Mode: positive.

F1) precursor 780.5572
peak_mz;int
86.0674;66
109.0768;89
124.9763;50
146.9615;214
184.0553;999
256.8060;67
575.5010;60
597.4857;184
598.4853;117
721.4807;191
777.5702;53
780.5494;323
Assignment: Losses from the precursor: C3H9N to 721.4807. No confident formula. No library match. Elutes at 425 s.

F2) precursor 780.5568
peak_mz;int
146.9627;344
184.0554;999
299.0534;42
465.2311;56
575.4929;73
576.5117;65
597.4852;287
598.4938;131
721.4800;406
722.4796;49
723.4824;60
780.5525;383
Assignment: Ion formula probably C44H79NO8P+. This scan alone may not settle the call. Some main peaks are unassigned, so the spectrum may be mixed. Elutes at 427 s.

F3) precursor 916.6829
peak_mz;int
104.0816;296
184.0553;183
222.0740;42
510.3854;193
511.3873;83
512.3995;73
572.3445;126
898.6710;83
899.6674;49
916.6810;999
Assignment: Losses from the precursor: H2O to 898.6710. No confident formula. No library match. Elutes at 357 s.

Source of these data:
Acquired on: impact HD
Sample metadata: run type: blank
Study: Mount Pisgah Mushrooms 2019 Samples
